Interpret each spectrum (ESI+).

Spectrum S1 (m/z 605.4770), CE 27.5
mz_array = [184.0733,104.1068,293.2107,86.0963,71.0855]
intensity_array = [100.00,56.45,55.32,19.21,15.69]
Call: Small ions: 104.1068 C5H14NO+, 86.0963 C5H12N+, 71.0855 C5H11+.

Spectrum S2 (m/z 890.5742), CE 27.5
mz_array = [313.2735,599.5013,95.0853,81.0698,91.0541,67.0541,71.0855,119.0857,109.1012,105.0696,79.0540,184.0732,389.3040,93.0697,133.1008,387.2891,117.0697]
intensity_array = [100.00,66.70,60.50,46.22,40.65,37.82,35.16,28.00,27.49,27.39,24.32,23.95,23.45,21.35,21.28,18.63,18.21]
assignment = ["C19H37O3+","C39H67O4+","C7H11+","C6H9+","C7H7+","C5H7+","C5H11+","C9H11+","C8H13+","C8H9+","C6H7+","","C25H41O3+","C7H9+","C10H13+","C25H39O3+","C9H9+"]
Call: Tentative composition C46H85NO13P+. The call may need more than this one scan. Confidence 0.71.

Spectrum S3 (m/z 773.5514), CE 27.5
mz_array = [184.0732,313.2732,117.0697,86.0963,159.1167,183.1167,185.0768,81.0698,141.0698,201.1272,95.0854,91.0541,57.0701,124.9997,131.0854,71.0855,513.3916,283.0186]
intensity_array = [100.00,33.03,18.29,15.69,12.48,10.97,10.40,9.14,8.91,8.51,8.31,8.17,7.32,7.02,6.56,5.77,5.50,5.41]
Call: Small ions: 159.1167 C12H15+, 141.0698 C11H9+, 131.0854 C10H11+, 117.0697 C9H9+, 95.0854 C7H11+, 91.0541 C7H7+, 86.0963 C5H12N+, 81.0698 C6H9+, 71.0855 C5H11+, 57.0701 C4H9+.

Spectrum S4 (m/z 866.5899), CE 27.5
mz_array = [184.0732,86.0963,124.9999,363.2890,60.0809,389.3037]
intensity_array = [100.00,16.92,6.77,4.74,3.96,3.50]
assignment = ["","C5H12N+","C2H6O4P+","C23H39O3+","",""]
Call: Tentatively the lipid PC 40:6;O2 (C48H84NO10P, [M+H]+). Confidence 0.69.

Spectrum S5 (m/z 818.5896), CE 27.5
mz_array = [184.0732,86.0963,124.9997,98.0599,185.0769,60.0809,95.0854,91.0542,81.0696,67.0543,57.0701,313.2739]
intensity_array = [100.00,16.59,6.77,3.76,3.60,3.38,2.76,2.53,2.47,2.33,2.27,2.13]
assignment = ["","C5H12N+","C2H6O4P+","","","","","","","","",""]
Call: Tentatively the lipid PC 36:2;O2 (C44H84NO10P, [M+H]+). Confidence 0.65.

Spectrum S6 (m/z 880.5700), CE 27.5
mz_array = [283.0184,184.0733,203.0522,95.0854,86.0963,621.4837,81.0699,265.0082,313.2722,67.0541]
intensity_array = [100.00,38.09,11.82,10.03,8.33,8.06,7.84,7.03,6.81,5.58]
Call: Small ions: 95.0854 C7H11+, 86.0963 C5H12N+, 81.0699 C6H9+, 67.0541 C5H7+.

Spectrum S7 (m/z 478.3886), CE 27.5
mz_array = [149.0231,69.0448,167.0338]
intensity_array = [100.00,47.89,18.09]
assignment = ["C8H5O3+","","C8H7O4+"]
Call: Tentative composition C29H52NO4+. Class: Benzene and substituted derivatives. Confidence 0.63.

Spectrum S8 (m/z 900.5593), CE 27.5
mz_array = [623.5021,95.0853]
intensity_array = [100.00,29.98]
assignment = ["","C7H11+"]
Call: Tentatively the lipid PI 38:6 (C47H79O13P, [M+NH4]+). This ion alone may not settle the call. Confidence 0.67.

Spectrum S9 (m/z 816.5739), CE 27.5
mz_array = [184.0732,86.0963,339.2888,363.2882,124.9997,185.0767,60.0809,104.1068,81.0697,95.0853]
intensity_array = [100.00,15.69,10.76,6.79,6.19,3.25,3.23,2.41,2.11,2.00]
assignment = ["","C5H12N+","C21H39O3+","C23H39O3+","C2H6O4P+","","","","",""]
Call: Tentative composition C44H83NO10P+. Class: Glycerophospholipids. Confidence 0.81.

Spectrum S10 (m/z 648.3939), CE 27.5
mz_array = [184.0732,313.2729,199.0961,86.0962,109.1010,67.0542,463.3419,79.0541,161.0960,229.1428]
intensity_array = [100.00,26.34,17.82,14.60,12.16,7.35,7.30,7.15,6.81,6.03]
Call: Small ions: 109.1010 C8H13+, 86.0962 C5H12N+, 79.0541 C6H7+, 67.0542 C5H7+.

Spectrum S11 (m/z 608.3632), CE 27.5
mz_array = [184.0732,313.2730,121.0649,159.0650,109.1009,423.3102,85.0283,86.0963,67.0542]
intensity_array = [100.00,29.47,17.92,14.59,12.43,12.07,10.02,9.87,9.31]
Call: Small ions: 159.0650 C7H11O4+, 121.0649 C8H9O+, 109.1009 C8H13+, 86.0963 C5H12N+, 85.0283 C4H5O2+, 67.0542 C5H7+.

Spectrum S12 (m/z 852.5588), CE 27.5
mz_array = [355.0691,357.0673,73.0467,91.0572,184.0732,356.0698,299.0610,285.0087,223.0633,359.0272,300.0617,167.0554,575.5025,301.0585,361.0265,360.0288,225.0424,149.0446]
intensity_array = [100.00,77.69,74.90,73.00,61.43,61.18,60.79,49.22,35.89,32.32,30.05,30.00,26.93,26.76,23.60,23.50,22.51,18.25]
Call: Small ions: 149.0446 C5H9O5+.

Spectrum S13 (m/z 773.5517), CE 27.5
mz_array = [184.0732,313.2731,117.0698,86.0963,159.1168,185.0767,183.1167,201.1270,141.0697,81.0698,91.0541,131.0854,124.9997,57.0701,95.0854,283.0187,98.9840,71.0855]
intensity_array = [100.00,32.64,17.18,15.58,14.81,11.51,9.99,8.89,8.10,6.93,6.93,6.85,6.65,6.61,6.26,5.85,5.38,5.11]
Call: Small ions: 159.1168 C12H15+, 141.0697 C11H9+, 131.0854 C10H11+, 117.0698 C9H9+, 95.0854 C7H11+, 91.0541 C7H7+, 86.0963 C5H12N+, 81.0698 C6H9+, 71.0855 C5H11+, 57.0701 C4H9+.

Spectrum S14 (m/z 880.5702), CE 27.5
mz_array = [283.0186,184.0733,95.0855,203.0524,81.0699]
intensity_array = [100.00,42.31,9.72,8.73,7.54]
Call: Small ions: 95.0855 C7H11+, 81.0699 C6H9+.

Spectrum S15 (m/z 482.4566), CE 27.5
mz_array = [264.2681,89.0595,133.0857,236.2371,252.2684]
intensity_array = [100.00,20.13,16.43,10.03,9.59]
assignment = ["C18H34N+","","","C16H30N+","C17H34N+"]
Call: Tentatively the lipid Cer 30:1;O2 (C30H59NO3, [M+H]+). This scan alone may not settle the call. Confidence 0.54.

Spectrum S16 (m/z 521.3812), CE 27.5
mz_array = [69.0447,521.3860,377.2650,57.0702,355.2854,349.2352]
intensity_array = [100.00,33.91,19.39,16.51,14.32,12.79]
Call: Ion formula C29H54NaO6+; adduct and structure open. This ion alone may not settle the call.

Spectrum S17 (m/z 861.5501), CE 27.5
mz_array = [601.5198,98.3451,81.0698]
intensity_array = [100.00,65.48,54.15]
assignment = ["C39H69O4+","","C6H9+"]
Call: Tentative composition C45H82O13P+. This ion alone may not settle the call. Confidence 0.67.

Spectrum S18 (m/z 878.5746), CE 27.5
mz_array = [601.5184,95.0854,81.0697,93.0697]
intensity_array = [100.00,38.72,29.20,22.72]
assignment = ["C39H69O4+","C7H11+","C6H9+","C7H9+"]
Call: Likely formula C45H81O13P ([M+NH4]+, ion C45H85NO13P+). Class: Glycerophospholipids. Confidence 0.81.

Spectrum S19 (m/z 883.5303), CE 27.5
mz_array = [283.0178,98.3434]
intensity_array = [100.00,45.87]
assignment = ["C6H13NaO9P+",""]
Call: Likely the lipid PI 36:3 (C45H81O13P, [M+Na]+). This ion alone may not settle the call. Confidence 0.75.

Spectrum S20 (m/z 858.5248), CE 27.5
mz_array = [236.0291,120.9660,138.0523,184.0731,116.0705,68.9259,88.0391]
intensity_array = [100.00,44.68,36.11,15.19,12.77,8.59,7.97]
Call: Small ions: 116.0705 C5H10NO2+, 88.0391 C3H6NO2+.

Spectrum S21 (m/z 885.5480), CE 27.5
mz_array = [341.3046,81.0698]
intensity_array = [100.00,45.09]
assignment = ["C21H41O3+","C6H9+"]
Call: Likely formula C47H81O13P ([M+H]+, ion C47H82O13P+). Class: Glycerophospholipids. This scan alone may not settle the call. Confidence 0.92.

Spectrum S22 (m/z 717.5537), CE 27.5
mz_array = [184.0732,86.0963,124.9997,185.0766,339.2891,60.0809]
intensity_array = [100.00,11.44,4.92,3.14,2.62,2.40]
assignment = ["","C5H12N+","C2H6O4P+","","",""]
Call: Tentative composition C39H78N2O7P+.

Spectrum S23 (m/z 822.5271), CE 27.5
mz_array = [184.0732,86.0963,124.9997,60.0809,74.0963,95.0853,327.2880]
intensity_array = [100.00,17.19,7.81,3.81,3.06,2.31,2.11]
assignment = ["","C5H12N+","C2H6O4P+","","","",""]
Call: Tentative composition C45H77NO10P+.

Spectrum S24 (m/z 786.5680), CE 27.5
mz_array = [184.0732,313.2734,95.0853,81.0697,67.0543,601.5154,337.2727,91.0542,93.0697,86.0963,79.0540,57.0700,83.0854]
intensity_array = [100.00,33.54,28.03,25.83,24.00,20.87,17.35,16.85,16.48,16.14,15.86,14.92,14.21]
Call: Small ions: 95.0853 C7H11+, 93.0697 C7H9+, 91.0542 C7H7+, 86.0963 C5H12N+, 83.0854 C6H11+, 81.0697 C6H9+, 79.0540 C6H7+, 67.0543 C5H7+, 57.0700 C4H9+.

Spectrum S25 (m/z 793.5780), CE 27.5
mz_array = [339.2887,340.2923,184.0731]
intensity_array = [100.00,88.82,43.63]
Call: Ion formula C42H83NO10P+; adduct and structure open. Class: Glycerophospholipids. What was isolated is the M+1 isotope of that ion. Confidence 0.97.
